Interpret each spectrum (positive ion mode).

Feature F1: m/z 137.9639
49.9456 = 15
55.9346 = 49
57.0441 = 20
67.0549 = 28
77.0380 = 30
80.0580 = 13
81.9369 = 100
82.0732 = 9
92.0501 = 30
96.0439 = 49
Unknown.

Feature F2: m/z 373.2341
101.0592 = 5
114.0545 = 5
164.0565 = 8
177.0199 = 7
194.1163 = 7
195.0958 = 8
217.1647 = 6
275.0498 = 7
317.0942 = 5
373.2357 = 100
Low-mass fragments fit 114.0545 C5H8NO2+.

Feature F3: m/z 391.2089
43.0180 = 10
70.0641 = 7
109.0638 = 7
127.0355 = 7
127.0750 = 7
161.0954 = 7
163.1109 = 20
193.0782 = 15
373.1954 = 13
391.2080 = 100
Low-mass fragments fit 70.0641 C4H8N+, 43.0180 C2H3O+.

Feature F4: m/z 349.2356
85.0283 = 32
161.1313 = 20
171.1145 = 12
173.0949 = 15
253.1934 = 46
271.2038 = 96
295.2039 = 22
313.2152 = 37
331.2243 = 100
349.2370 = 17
[M+H]+ of C21H32O4; best candidate, uncertain: Alfadolone, CC12CC(=O)C3C(CCC4CC(O)CCC43C)C1CCC2C(=O)CO. Class: Steroids and steroid derivatives.
Annotated peaks: 349.2370 precursor | 331.2243 C21H31O3+ (H2O lost) | 313.2152 C21H29O2+ (2 H2O lost) | 295.2039 C21H27O+ (3 H2O lost) | 271.2038 C19H27O+ (C2H6O3 lost) | 253.1934 C19H25+ (C2H8O4 lost) | 173.0949 C12H13O+ | 161.1313 C12H17+ | 85.0283 C4H5O2+
Structure candidates for C21H32O4 [M+H]+, most likely first: Alfadolone, CC12CC(=O)C3C(CCC4CC(O)CCC43C)C1CCC2C(=O)CO 0.50 | CC(=O)C1(O)CCC2C3CCC4CC(O)CCC4(C)C3C(=O)CC21C 0.19 | CC12CCC3C(CCC4=CC(=O)CC(O)C43C)C1CCC2C(O)CO 0.05 | CC(=O)C1CCC2C3CCC4CC(O)C(O)CC4(C)C3C(=O)CC12C 0.03 | not listed 0.23

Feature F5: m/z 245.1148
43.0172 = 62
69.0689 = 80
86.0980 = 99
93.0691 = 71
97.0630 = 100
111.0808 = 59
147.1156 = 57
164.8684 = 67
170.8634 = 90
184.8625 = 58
Low-mass fragments fit 69.0689 C5H9+, 43.0172 C2H3O+.

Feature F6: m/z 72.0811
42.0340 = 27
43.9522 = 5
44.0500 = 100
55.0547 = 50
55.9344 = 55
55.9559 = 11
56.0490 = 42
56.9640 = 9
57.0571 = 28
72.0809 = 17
Tentative composition C4H10N+.
Annotated peaks: 72.0809 precursor | 56.0490 C3H6N+ (CH4 lost) | 55.0547 C4H7+ (NH3 lost) | 44.0500 C2H6N+ (C2H4 lost) | 42.0340 C2H4N+ (C2H6 lost)

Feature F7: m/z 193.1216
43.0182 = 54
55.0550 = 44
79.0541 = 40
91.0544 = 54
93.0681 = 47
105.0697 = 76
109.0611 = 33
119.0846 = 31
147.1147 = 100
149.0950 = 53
The ion is C12H17O2+.
Annotated peaks: 149.0950 C10H13O+ (C2H4O lost) | 119.0846 C9H11+ (C3H6O2 lost) | 105.0697 C8H9+ (C4H8O2 lost) | 91.0544 C7H7+ | 79.0541 C6H7+ | 55.0550 C4H7+ | 43.0182 C2H3O+

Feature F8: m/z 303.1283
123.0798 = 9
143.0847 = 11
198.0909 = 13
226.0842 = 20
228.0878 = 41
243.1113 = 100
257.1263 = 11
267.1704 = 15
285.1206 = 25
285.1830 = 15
No confident match or formula.

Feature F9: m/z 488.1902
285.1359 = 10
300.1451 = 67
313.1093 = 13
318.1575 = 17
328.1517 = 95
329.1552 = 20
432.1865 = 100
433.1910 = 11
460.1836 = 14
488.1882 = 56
C24H27N5NaO5+; most likely C24H27N5O5 as [M+Na]+. No structure assigned. Another ion of the same compound would help confirm this.
Annotated peaks: 488.1882 precursor | 432.1865 C23H27N3NaO4+ (CN2O lost)

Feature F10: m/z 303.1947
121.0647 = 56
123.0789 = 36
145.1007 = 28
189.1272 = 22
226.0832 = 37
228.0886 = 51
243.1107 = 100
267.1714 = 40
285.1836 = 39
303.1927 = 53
The ion is C19H27O3+.

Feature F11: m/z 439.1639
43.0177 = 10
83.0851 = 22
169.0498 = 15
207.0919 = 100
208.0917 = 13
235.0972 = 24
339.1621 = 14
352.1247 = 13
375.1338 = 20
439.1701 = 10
C22H24ClN6O2+; most likely C22H23ClN6O2 as [M+H]+. No structure assigned.
Annotated peaks: 235.0972 C14H11N4+ | 169.0498 C9H5N4+ | 83.0851 C6H11+ | 43.0177 C2H3O+
Structure candidates for C22H23ClN6O2 [M+H]+, most likely first: CCCC(O)c1nc(Cl)c(CO)n1Cc1ccc(-c2ccccc2-c2nn[nH]n2)cc1 0.30 | CC(O)CCc1nc(Cl)c(CO)n1Cc1ccc(-c2ccccc2-c2nn[nH]n2)cc1 0.22 | CCCCc1nc(Cl)c(C(O)O)n1Cc1ccc(-c2ccccc2-c2nn[nH]n2)cc1 0.15 | not listed 0.33

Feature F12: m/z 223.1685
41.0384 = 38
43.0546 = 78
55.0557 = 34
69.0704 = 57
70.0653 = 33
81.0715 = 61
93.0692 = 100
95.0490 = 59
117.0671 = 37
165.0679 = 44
Low-mass fragments fit 93.0692 C7H9+, 69.0704 C5H9+, 43.0546 C3H7+, 41.0384 C3H5+.

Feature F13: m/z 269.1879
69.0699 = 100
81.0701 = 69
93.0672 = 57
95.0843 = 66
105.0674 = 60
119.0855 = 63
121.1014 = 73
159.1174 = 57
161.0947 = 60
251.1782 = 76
Tentative formulas, best first: C19H25O+ 0.66. Assuming C19H25O+: peaks explained: 251.1782 C19H23+, 161.0947 C11H13O+, 159.1174 C12H15+, 121.1014 C9H13+, 119.0855 C9H11+, 95.0843 C7H11+, 81.0701 C6H9+, 69.0699 C5H9+. Mass differences fit H2O to 251.1782.

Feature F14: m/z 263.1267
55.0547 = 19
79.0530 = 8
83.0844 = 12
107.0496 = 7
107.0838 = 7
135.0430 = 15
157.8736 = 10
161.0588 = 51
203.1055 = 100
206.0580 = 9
C15H19O4+; most likely C15H18O4 as [M+H]+. No structure assigned.
Annotated peaks: 203.1055 C13H15O2+ (C2H4O2 lost) | 161.0588 C10H9O2+ | 135.0430 C8H7O2+ | 107.0496 C7H7O+ | 83.0844 C6H11+ | 79.0530 C6H7+ | 55.0547 C4H7+
Structure candidates for C15H18O4 [M+H]+, most likely first: CC(=O)OC(C)(C)C1Cc2cc(C(C)=O)ccc2O1 0.18 | not listed 0.82

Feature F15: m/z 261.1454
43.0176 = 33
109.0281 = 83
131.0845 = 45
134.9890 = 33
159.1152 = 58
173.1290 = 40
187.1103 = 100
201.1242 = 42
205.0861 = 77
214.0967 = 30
Mass differences fit C2H4O2 to 201.1242. Low-mass fragments fit 43.0176 C2H3O+.

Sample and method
Organism: Homo sapiens
Instrument: 6545 Q-TOF LC/MS
Study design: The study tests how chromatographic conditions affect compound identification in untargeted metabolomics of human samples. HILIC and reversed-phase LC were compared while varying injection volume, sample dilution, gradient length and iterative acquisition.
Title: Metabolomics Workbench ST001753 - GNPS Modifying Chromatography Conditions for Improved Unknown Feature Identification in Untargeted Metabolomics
Tags: GNPS
Accession: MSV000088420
